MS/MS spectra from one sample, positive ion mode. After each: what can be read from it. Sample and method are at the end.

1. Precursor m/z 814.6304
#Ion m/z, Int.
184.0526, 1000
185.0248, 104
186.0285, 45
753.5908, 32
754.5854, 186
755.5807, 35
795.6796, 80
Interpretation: Ion C46H89NO8P+, likely [M+H]+ of C46H88NO8P; structure open. This scan alone may not settle the call. RT 22.1 min.
Assigned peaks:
  m/z 185.0248 C7H8NO3P+•
  m/z 754.5854 C44H83O7P+•

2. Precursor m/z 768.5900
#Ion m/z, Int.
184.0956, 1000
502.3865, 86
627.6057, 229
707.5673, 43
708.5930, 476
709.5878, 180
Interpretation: Best ion formula, uncertain: C44H83NO7P+. RT 20.2 min.

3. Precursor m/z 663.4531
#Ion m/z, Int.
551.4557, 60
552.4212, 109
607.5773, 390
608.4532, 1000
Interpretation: Composition C42H64O4P+; not identified further. This scan alone may not settle the call. Much of the strong signal is not assigned to this ion. RT 21.1 min.

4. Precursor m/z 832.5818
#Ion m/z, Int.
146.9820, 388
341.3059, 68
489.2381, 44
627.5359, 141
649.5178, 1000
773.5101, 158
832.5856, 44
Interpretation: A weak lead: PC 38:4, C46H84NO8P, [M+Na]+. RT 20.7 min.
Assigned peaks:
  m/z 146.9820 C2H5NaO4P+
  m/z 341.3059 C21H41O3+
  m/z 489.2381 C25H39NaO6P+
  m/z 773.5101 C43H75NaO8P+ (C3H9N lost)
  m/z 832.5856 C46H84NNaO8P+ precursor

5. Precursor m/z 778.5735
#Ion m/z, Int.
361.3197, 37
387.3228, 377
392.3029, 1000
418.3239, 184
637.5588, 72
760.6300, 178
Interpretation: Composition C45H81NO7P+; not identified further. This scan alone may not settle the call. RT 21.9 min.

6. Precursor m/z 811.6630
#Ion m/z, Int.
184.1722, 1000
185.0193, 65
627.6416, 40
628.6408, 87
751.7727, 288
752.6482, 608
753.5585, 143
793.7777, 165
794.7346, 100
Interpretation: Best ion formula, uncertain: C47H92N2O6P+. This scan alone may not settle the call. Much of the strong signal is not assigned to this ion. RT 22.1 min.

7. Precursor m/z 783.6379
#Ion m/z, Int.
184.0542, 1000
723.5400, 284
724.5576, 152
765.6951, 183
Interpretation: Best ion formula, uncertain: C45H88N2O6P+. This scan alone may not settle the call. Much of the strong signal is not assigned to this ion. RT 20.7 min.

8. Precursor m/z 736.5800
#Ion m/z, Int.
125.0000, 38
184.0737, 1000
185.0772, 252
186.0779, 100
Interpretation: A weak lead: PC O-32:0;O, C40H82NO8P, [M+H]+. RT 20.2 min.
Assigned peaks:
  m/z 184.0737 C5H15NO4P+

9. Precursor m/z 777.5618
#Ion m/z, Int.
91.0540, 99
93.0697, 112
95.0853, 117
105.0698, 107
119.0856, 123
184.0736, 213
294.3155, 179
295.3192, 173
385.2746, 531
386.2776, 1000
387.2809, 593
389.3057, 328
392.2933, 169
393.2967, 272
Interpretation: Best ion formula, uncertain: C45H79NO7P+. Class: Glycerophospholipids. What was isolated is the M+1 isotope of that ion. RT 21.5 min.

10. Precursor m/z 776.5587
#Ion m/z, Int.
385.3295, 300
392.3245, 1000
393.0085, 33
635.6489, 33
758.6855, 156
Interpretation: Composition C45H79NO7P+; not identified further. This scan alone may not settle the call. Much of the strong signal is not assigned to this ion. RT 21.6 min.

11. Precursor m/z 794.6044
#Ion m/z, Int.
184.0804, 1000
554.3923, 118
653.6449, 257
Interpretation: Best ion formula, uncertain: C46H85NO7P+. This scan alone may not settle the call. RT 21.0 min.

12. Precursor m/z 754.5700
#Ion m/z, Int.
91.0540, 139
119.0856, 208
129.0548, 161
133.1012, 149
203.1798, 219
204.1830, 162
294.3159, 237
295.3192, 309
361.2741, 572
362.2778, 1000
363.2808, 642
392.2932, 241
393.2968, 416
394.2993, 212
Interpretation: By mass alone: 133.1012 C10H13+, 129.0548 C6H9O3+, 119.0856 C9H11+, 91.0540 C7H7+. RT 21.9 min.

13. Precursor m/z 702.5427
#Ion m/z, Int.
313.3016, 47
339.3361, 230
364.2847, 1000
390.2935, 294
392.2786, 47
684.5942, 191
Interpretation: Best ion formula, uncertain: C39H77NO7P+. Class: Glycerophospholipids. This scan alone may not settle the call. RT 21.8 min.
Assigned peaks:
  m/z 364.2847 C22H38NO3+

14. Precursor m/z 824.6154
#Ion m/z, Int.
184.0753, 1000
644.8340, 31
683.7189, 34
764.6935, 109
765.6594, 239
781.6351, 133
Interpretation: Best ion formula, uncertain: C47H87NO8P+. RT 21.5 min.
Assigned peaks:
  m/z 184.0753 C12H10NO+

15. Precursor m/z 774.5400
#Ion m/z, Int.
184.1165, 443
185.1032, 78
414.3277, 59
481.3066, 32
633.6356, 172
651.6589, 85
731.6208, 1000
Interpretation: Best ion formula, uncertain: C45H77NO7P+. This scan alone may not settle the call. Much of the strong signal is not assigned to this ion. RT 21.9 min.

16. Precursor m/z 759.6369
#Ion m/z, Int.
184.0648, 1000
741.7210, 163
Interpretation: Likely the lipid SM 38:1;O2 (C43H87N2O6P, [M+H]+). RT 22.3 min.

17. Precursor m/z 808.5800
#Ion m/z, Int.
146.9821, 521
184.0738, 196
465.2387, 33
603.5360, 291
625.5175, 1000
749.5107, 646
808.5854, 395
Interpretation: Best ion formula, uncertain: C44H84NNaO8P+. Class: Glycerophospholipids. RT 21.1 min.
Assigned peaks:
  m/z 146.9821 C2H5NaO4P+
  m/z 749.5107 C41H75NaO8P+ (C3H9N lost)
  m/z 808.5854 C44H84NNaO8P+ precursor

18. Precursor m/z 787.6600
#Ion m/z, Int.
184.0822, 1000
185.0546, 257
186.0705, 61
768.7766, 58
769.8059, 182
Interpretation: Best ion formula, uncertain: C45H90N2O6P+. What was isolated is the M+2 isotope of that ion. RT 22.3 min.

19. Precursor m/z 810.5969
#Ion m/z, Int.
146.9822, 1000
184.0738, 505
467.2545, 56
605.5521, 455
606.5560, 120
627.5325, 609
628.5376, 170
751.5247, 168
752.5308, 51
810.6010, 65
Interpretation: Best ion formula, uncertain: C44H86NNaO8P+. This scan alone may not settle the call. RT 22.0 min.
Assigned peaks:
  m/z 146.9822 C2H5NaO4P+
  m/z 467.2545 C23H41NaO6P+
  m/z 751.5247 C41H77NaO8P+ (C3H9N lost)
  m/z 810.6010 C44H86NNaO8P+ precursor

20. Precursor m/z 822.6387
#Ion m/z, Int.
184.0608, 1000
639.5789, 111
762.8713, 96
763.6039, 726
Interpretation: A weak lead: PC O-40:5, C48H88NO7P, [M+H]+. This scan alone may not settle the call. RT 21.7 min.
Assigned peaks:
  m/z 184.0608 C8H10NO4+
  m/z 763.6039 C46H84O6P+ (C2H5NO lost)

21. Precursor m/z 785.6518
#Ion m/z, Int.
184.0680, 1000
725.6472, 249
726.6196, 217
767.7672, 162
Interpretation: Best ion formula, uncertain: C45H90N2O6P+. This scan alone may not settle the call. RT 21.9 min.

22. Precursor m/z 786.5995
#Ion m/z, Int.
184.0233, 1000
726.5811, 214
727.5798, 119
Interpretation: Best ion formula, uncertain: C44H85NO8P+. Class: Glycerophospholipids. RT 21.6 min.
Assigned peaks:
  m/z 184.0233 C7H6NO5+
  m/z 726.5811 C42H81NO6P+ (C2H4O2 lost)

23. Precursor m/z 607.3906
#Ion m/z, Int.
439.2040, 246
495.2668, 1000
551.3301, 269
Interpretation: Ion C38H56O4P+, likely [M+H]+ of C38H55O4P; structure open. Class: Organic phosphoric acids and derivatives. RT 21.2 min.
Assigned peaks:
  m/z 439.2040 C26H32O4P+ (C12H24 lost)
  m/z 495.2668 C30H40O4P+ (C8H16 lost)
  m/z 551.3301 C34H48O4P+ (C4H8 lost)
Ranked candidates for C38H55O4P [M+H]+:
  0.16 CC(C)(C)c1ccc(OP(=O)(Oc2ccc(C(C)(C)C)cc2C(C)(C)C)Oc2ccc(C(C)(C)C)cc2C(C)(C)C)cc1 (in silico)
  0.04 (2-tert-butylphenyl) bis(2,4-ditert-butylphenyl) phosphate, CC(C)(C)c1ccc(OP(=O)(Oc2ccccc2C(C)(C)C)Oc2ccc(C(C)(C)C)cc2C(C)(C)C)c(C(C)(C)C)c1
  0.80 none of these

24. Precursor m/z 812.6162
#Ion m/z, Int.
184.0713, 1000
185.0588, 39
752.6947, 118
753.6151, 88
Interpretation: Composition C46H87NO8P+; not identified further. This scan alone may not settle the call. RT 21.1 min.

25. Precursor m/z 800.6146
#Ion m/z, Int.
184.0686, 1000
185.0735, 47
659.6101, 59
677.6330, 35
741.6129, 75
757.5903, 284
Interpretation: Best ion formula, uncertain: C45H87NO8P+. Much of the strong signal is not assigned to this ion. RT 21.8 min.

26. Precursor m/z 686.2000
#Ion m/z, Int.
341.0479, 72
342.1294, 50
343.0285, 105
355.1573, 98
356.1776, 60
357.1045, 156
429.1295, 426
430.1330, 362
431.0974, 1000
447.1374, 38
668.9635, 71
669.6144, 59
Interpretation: Likely siloxane background ion. This scan alone may not settle the call. RT 21.8 min.

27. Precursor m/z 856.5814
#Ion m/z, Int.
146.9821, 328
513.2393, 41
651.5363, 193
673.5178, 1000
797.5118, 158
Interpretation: A weak lead: PC 40:6, C48H84NO8P, [M+Na]+. RT 20.2 min.
Assigned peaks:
  m/z 146.9821 C2H5NaO4P+
  m/z 513.2393 C27H39NaO6P+
  m/z 797.5118 C45H75NaO8P+ (C3H9N lost)

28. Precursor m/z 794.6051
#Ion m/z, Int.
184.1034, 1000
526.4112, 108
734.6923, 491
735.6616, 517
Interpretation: Best ion formula, uncertain: C46H85NO7P+. Much of the strong signal is not assigned to this ion. RT 21.6 min.

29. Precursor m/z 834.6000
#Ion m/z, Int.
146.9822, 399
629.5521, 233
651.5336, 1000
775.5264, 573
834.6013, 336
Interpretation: Best ion formula, uncertain: C46H86NNaO8P+. RT 21.3 min.
Assigned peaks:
  m/z 146.9822 C2H5NaO4P+
  m/z 775.5264 C43H77NaO8P+ (C3H9N lost)
  m/z 834.6013 C46H86NNaO8P+ precursor

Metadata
Organism: Homo sapiens
Acquired on: LTQ Velos ETD
Sample: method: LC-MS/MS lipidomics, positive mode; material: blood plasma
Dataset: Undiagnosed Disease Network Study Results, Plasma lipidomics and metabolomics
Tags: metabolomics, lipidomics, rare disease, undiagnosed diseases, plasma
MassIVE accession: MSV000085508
